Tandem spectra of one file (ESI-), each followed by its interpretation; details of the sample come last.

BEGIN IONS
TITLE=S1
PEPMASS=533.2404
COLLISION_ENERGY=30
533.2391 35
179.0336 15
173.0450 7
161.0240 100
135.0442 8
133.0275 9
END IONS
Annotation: Tentative composition C28H37O10-. (p = 0.77). It comes off at 4.3 min.
Annotated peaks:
  533.2391 precursor
  179.0336 C9H7O4-
  173.0450 C7H9O5-
  161.0240 C9H5O3-
  135.0442 C8H7O2-

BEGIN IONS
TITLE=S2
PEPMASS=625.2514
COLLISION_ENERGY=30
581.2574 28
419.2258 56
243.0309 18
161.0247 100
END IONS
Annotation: Tentative composition C30H41O14-. (p = 0.53). It comes off at 4.7 min.
Annotated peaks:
  581.2574 C29H41O12- (loss of CO2)
  419.2258 C20H35O9-
  243.0309 C13H7O5-
  161.0247 C9H5O3-

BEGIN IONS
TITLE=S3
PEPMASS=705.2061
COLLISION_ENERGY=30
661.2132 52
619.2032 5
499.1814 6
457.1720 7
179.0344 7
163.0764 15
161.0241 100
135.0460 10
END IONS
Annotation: Tentative composition C33H37O17-. (p = 0.89). It comes off at 4.2 min.
Annotated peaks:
  661.2132 C32H37O15- (loss of CO2)
  619.2032 C30H35O14- (loss of C3H2O3)
  499.1814 C23H31O12-
  457.1720 C21H29O11-
  179.0344 C9H7O4-
  163.0764 C10H11O2-
  161.0241 C9H5O3-

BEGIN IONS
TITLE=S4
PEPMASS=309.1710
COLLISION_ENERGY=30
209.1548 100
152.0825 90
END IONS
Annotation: Tentative composition C17H25O5-. (p = 0.81). It comes off at 4.9 min.
Annotated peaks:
  209.1548 C13H21O2-

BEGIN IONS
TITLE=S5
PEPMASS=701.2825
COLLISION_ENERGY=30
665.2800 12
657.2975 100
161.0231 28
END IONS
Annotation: Tentative composition C37H41N4O10-. This ion alone may not settle the call. It comes off at 4.6 min.

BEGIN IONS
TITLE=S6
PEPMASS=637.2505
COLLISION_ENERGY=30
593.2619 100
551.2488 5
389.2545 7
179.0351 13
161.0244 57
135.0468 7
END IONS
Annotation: C31H41O14-; most likely C31H42O14 as [M-H]-. No structure assigned. (p = 0.88). It comes off at 4.1 min.
Annotated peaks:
  593.2619 C30H41O12- (loss of CO2)
  551.2488 C28H39O11- (loss of C3H2O3)
  179.0351 C9H7O4-
  161.0244 C9H5O3-

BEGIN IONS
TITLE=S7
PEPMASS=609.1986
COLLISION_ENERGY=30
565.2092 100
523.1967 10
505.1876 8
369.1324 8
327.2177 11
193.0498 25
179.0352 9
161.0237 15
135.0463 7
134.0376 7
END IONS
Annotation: Mass differences fit CO2 to 565.2092. Formula candidates: C32H33O12- 0.64. Top candidate: [M-H]- of C32H34O12. If C32H33O12-: assigned ions: 565.2092 C31H33O10-, 523.1967 C29H31O9-, 505.1876 C29H29O8-, 369.1324 C21H21O6-, 193.0498 C10H9O4-, 179.0352 C9H7O4-, 161.0237 C9H5O3-. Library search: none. It comes off at 4.3 min.

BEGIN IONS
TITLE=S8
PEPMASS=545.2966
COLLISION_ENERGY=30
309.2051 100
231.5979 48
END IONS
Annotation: Tentative composition C27H45O11-. This ion alone may not settle the call. (p = 0.63). It comes off at 4.9 min.
Annotated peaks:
  309.2051 C18H29O4-

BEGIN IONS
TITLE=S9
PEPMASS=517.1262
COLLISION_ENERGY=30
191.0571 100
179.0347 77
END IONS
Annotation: The ion is C25H23O12-. What was isolated is the M+2 isotope of that ion. It comes off at 5.1 min.

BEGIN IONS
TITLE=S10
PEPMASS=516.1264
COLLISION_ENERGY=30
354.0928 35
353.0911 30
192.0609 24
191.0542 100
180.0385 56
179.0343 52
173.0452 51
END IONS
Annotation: The ion is C25H23O12-. What was isolated is the M+1 isotope of that ion. It comes off at 5.2 min.

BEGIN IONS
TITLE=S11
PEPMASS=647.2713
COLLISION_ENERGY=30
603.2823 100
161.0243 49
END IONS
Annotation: The ion is C33H43O13-. (p = 0.98). It comes off at 4.5 min.
Annotated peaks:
  603.2823 C32H43O11- (loss of CO2)
  161.0243 C9H5O3-

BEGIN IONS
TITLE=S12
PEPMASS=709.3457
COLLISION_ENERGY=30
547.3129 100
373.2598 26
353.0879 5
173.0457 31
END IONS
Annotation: Tentative composition C36H53O14-. (p = 0.53). It comes off at 4.4 min.
Annotated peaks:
  547.3129 C27H47O11-
  373.2598 C20H37O6-
  353.0879 C16H17O9-
  173.0457 C7H9O5-

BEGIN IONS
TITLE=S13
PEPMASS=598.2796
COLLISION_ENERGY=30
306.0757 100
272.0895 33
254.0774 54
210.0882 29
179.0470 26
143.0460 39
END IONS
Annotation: Tentative composition C28H44N3O9S-. A better scan would help confirm this. (p = 0.69). It comes off at 4.6 min.
Annotated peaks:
  254.0774 C10H12N3O5-
  210.0882 C9H12N3O3-
  143.0460 C5H7N2O3-

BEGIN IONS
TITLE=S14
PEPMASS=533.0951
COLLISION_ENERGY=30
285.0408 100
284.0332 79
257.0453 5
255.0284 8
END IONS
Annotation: [M-H]- of C24H22O14; a weak lead is UNII-Y21Y84KXUM, O=C(O)CC(=O)OCC1OC(Oc2c(-c3ccc(O)cc3)oc3cc(O)cc(O)c3c2=O)C(O)C(O)C1O or something close to it. Class: Flavonoids. (p = 0.52). It comes off at 4.0 min.
Ranked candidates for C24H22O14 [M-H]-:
  UNII-Y21Y84KXUM, O=C(O)CC(=O)OCC1OC(Oc2c(-c3ccc(O)cc3)oc3cc(O)cc(O)c3c2=O)C(O)C(O)C1O: 12%
  other: 88%
Annotated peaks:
  285.0408 C15H9O6-
  284.0332 C15H8O6-•
  257.0453 C14H9O5-

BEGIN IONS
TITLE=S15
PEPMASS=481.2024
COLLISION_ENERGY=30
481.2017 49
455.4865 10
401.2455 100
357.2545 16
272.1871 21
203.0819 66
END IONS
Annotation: Mass differences fit SO3 to 401.2455. Formula candidates: C23H33N2O7S- 0.17. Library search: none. It comes off at 4.8 min.

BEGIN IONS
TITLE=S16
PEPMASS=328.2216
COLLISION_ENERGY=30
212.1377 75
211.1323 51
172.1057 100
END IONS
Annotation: The ion is C18H31O5-. What was isolated is the M+1 isotope of that ion. It comes off at 4.5 min.

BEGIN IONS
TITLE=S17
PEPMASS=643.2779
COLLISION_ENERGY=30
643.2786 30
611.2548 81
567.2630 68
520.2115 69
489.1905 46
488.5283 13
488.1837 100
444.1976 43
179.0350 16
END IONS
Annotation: C35H39N4O8-; most likely C35H40N4O8 as [M-H]-. No structure assigned. Class: Tetrapyrroles and derivatives. (p = 0.77). It comes off at 4.5 min.
Ranked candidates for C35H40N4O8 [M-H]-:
  C=CC1=C(C)C(Cc2[nH]c(C3c4[nH]c(Cc5[nH]c(C=O)c(C)c5CCO)c(C)c4C(=O)C3C(=O)OC)c(CCC(=O)O)c2C)NC1=O: 30%
  other: 70%
Annotated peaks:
  643.2786 precursor
  567.2630 C33H35N4O5- (loss of C2H4O3)
  520.2115 C33H30NO5-
  489.1905 C29H29O7-
  444.1976 C31H26NO2-

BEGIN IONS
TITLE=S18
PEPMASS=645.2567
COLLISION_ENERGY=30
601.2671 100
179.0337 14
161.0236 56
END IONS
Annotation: Tentative composition C33H41O13-. (p = 0.67). It comes off at 4.5 min.
Annotated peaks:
  601.2671 C32H41O11- (loss of CO2)
  179.0337 C9H7O4-
  161.0236 C9H5O3-

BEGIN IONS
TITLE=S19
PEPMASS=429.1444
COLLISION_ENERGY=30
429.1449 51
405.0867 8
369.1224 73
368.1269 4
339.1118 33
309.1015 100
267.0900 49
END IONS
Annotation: Mass differences fit C2H4O2 to 369.1224, C6H10O5 to 267.0900. Formula candidates: C18H26N2O8P- 0.09. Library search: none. It comes off at 4.0 min.

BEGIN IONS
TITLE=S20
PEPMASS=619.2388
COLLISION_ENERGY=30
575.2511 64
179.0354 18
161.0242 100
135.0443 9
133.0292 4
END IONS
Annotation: Tentative composition C31H39O13-. (p = 0.60) The spectrum may be mixed. It comes off at 4.2 min.
Annotated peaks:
  575.2511 C30H39O11- (loss of CO2)
  179.0354 C9H7O4-
  161.0242 C9H5O3-
  135.0443 C8H7O2-
  133.0292 C8H5O2-

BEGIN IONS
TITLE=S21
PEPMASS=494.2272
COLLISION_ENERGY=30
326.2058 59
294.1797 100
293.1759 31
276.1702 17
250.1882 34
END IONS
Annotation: Tentative composition C25H31F3N3O4-. A better scan would help confirm this. (p = 0.72). It comes off at 5.2 min.
Annotated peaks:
  293.1759 C17H25O4-

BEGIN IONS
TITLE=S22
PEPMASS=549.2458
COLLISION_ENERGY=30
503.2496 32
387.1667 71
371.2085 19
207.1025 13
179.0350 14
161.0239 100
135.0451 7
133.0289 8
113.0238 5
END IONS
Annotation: Fragments with one fitting formula: 113.0238 C5H5O3-. Formula candidates: C27H37N2O10- 0.24. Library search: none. The spectrum may be mixed. It comes off at 4.0 min.

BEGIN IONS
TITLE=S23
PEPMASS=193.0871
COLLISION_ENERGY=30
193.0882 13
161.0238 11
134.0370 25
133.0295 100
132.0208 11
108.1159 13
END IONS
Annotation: C11H13O3-; most likely C11H14O3 as [M-H]-. No structure assigned. (p = 0.78) The spectrum may be mixed. It comes off at 4.6 min.
Annotated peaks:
  193.0882 precursor
  134.0370 C8H6O2-•
  133.0295 C8H5O2- (loss of C3H8O)

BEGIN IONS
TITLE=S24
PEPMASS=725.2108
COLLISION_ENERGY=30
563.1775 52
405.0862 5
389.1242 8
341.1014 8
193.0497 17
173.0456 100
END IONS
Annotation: C36H37O16-; most likely C36H38O16 as [M-H]-. No structure assigned. A better scan would help confirm this. (p = 0.82). It comes off at 4.0 min.
Annotated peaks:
  563.1775 C27H31O13-
  405.0862 C12H21O15-
  389.1242 C20H21O8-
  341.1014 C19H17O6-
  193.0497 C10H9O4-
  173.0456 C7H9O5-

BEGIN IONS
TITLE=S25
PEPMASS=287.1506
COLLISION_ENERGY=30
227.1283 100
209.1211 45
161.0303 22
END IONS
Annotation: The ion is C14H23O6-. (p = 0.90). It comes off at 4.0 min.
Annotated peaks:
  227.1283 C12H19O4- (loss of C2H4O2)

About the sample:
Organism: Ipomoea batatas
Acquired on: Shimadzu LCMS-9030
Extract: 80% methanol
Material: leaves
Method: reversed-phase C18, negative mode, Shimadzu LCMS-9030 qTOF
Strain: Jane
Sample: chromatography: Reversed phase; Shim pack Velox C18 (100 x 2.1 mm, 2.7 um)
Study: Metabolomic profiles of sweet potato (Ipomoea batatas) cultivars: Insights into biochemical differences
